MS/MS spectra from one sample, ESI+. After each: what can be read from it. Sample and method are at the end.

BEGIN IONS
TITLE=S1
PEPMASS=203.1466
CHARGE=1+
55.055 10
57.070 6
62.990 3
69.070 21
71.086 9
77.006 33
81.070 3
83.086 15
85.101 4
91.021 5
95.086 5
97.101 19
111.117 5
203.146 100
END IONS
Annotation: Likely formula C11H22OS ([M+H]+, ion C11H23OS+). Confidence 0.76. RT = 201 s

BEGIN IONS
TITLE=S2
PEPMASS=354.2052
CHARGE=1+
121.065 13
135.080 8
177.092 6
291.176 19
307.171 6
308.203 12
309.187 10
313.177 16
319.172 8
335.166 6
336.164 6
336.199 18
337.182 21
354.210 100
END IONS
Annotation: No confident match or formula. RT = 229 s

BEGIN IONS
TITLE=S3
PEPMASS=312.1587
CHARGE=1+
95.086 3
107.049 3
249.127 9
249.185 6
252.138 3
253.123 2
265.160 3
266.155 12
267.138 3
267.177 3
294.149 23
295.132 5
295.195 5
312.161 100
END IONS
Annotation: Ion formula probably C19H22NO3+. This scan alone may not settle the call. Confidence 0.68. RT = 206 s

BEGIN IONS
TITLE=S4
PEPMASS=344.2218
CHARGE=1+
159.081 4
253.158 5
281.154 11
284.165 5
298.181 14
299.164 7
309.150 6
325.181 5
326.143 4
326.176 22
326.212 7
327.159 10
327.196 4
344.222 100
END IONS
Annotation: Ion formula C21H30NO3+; adduct and structure open. Confidence 0.99. RT = 193 s

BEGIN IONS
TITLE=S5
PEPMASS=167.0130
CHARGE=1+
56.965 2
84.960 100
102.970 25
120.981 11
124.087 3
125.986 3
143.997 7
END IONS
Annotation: Likely calcium adduct ion: CaC5H7N2O2+. Confidence 0.89. RT = 210 s

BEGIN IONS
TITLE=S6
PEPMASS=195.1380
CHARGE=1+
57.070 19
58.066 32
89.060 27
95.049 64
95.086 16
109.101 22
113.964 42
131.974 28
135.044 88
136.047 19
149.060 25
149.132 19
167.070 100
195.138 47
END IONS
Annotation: Fragment formulas: 149.132 C11H17+, 109.101 C8H13+, 95.086 C7H11+, 95.049 C6H7O+, 57.070 C4H9+. Ion formula C12H19O2+; adduct and structure open. RT = 239 s

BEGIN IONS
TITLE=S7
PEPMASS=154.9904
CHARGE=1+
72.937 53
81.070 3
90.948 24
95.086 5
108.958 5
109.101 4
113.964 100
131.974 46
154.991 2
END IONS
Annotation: Likely inorganic or metal-containing ion. Confidence 0.80. RT = 209 s

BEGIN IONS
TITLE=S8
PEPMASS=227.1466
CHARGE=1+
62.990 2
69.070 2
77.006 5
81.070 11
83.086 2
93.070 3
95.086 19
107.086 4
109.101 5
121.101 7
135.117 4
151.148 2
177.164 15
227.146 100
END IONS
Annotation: Likely formula C13H22OS ([M+H]+, ion C13H23OS+). Confidence 0.84. RT = 207 s

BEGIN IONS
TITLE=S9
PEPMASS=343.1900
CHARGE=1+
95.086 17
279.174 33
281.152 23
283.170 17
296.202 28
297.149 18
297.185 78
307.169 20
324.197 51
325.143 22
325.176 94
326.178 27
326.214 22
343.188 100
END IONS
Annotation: Precursor loses 2 H2O to 307.169, CH2O2 to 297.185, C2H6O to 297.149, CH2O2 + H2O to 279.174. Small ions: 95.086 C7H11+. RT = 217 s

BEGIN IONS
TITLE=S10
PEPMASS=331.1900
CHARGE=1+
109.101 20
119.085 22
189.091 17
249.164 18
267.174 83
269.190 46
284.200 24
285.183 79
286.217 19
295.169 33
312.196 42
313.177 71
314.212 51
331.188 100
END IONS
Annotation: Precursor loses 2 H2O to 295.169, CH2O2 + H2O to 267.174. Small ions: 119.085 C9H11+, 109.101 C8H13+. RT = 231 s

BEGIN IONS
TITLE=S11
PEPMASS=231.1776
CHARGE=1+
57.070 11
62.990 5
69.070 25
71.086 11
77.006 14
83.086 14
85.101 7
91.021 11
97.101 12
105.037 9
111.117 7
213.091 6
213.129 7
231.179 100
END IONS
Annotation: Fragments: 83.086 C6H11+, 77.006 C2H5OS+, 69.070 C5H9+. Likely formula C13H26OS ([M+H]+, ion C13H27OS+). Confidence 0.75. RT = 228 s.
Candidates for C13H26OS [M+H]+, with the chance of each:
  1-sulfinyltridecane, CCCCCCCCCCCCC=S=O (10%)
  none of these (90%)

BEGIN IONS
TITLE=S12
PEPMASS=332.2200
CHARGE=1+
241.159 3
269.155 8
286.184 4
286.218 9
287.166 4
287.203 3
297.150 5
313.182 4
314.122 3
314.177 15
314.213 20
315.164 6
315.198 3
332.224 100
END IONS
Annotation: Unknown. RT = 208 s

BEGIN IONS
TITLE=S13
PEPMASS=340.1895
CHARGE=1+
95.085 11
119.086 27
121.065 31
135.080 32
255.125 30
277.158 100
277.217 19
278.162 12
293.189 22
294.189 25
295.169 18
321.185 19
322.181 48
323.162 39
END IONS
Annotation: Precursor loses NH3 to 323.162, CH3NO to 295.169. Small ions: 119.086 C9H11+, 95.085 C7H11+. RT = 236 s

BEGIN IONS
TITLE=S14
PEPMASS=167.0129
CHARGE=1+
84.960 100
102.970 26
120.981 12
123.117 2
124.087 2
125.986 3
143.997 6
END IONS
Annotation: Likely calcium adduct ion: CaC5H7N2O2+. Confidence 0.89. RT = 188 s

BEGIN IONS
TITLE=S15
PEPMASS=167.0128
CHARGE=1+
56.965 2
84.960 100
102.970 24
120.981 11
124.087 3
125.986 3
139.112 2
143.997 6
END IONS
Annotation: Likely calcium adduct ion: CaC5H7N2O2+. Confidence 0.89. RT = 231 s

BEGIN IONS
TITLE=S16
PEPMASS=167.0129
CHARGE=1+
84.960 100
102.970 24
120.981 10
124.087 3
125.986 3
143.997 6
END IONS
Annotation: Likely calcium adduct ion: CaC5H7N2O2+. Confidence 0.89. RT = 198 s

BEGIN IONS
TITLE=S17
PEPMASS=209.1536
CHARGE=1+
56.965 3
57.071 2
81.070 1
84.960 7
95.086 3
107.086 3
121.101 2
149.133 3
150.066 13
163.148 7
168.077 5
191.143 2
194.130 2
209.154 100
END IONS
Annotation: Likely formula C13H20O2 ([M+H]+, ion C13H21O2+). RT = 216 s

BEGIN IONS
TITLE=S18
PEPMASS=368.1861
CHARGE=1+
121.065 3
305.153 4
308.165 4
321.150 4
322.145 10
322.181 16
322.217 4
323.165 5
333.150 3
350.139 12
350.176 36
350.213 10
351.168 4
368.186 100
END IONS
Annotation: Likely formula C22H25NO4 ([M+H]+, ion C22H26NO4+). Confidence 0.71. RT = 185 s.
Candidates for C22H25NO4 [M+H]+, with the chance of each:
  CC1CN2CC3CCC(O)=C4C5=C(C(=O)OCC5)C5=C4C3(C)C2CC1C5=O (8%)
  C=CCOc1ccc2c3c1OC1C(=O)CCC4(O)C(C2)N(CC=C)CCC314 (4%)
  none of these (88%)

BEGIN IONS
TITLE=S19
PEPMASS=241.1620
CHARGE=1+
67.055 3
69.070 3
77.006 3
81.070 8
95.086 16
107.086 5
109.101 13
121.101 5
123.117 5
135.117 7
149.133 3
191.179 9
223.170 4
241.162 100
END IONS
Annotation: Likely formula C14H24OS ([M+H]+, ion C14H25OS+). Confidence 0.86. RT = 223 s

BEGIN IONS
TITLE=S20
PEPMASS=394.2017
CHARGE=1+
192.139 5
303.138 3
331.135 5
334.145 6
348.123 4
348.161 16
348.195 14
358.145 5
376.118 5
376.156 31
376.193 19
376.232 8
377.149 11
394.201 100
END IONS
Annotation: Ion formula probably C24H28NO4+. RT = 190 s

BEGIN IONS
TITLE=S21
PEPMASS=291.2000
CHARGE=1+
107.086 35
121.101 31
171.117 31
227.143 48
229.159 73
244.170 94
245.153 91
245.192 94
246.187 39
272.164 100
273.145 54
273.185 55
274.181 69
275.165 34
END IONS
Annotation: Unassigned. RT = 206 s

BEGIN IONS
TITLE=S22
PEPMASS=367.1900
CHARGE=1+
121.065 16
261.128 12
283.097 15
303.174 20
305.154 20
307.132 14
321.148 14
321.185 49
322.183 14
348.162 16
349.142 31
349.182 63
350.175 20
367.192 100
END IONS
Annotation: Fragment formulas: 349.182 C23H25O3+, 321.185 C22H25O2+, 305.154 C21H21O2+, 303.174 C22H23O+, 283.097 C17H15O4+, 121.065 C8H9O+. Likely formula C23H26O4 ([M+H]+, ion C23H27O4+). Confidence 0.81. RT = 214 s

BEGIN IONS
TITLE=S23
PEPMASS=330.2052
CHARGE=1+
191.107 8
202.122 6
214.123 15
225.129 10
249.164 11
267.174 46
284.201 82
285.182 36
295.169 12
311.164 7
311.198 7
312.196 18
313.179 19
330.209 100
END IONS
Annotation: Precursor loses NH3 to 313.179, H2O to 312.196, H2O + NH3 to 295.169, CH2O2 to 284.201. RT = 235 s

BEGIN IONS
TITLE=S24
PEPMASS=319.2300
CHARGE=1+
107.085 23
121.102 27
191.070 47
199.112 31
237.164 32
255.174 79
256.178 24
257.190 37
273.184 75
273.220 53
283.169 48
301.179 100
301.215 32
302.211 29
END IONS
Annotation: Small ions: 107.085 C8H11+. RT = 231 s

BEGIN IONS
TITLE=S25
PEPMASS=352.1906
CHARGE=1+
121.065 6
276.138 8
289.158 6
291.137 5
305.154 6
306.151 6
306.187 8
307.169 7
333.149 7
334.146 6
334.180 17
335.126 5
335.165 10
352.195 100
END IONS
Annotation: Tentative formulas, best first: C22H26NO3+ (73% of fragment height); C14H30N3O5S+ (77% of fragment height). If right, neutral C22H25NO3, [M+H]+. Assuming C22H26NO3+: assigned ions: 335.165 C22H23O3+, 334.180 C22H24NO2+, 276.138 C19H18NO+. Precursor loses NH3 to 335.165, H2O to 334.180, CH3NO to 307.169, CH2O2 to 306.187. RT = 218 s

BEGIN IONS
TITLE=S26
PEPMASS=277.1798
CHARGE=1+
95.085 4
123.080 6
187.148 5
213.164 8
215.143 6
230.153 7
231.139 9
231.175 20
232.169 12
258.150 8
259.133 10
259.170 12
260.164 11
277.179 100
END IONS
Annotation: Peaks explained: 259.170 C17H23O2+, 231.175 C16H23O+, 231.139 C15H19O2+, 213.164 C16H21+. Likely formula C17H24O3 ([M+H]+, ion C17H25O3+). Confidence 0.88. RT = 194 s

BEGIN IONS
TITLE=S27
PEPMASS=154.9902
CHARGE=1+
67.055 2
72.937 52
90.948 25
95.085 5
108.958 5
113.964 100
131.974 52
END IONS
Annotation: Likely inorganic or metal-containing ion. Confidence 0.80. RT = 225 s

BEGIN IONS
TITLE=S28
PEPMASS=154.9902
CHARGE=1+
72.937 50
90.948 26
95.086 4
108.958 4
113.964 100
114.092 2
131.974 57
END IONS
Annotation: Likely inorganic or metal-containing ion. Confidence 0.80. RT = 243 s

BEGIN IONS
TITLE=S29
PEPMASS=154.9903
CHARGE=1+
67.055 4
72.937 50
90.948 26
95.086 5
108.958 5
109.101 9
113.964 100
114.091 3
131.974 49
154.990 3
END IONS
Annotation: Likely inorganic or metal-containing ion. Confidence 0.80. RT = 188 s

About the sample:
Source given for the study: environmental samples
MS platform: Q Exactive
Preparation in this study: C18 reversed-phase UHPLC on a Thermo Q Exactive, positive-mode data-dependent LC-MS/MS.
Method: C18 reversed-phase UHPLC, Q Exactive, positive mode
Project: EMP 500 Metabolomics
Tags: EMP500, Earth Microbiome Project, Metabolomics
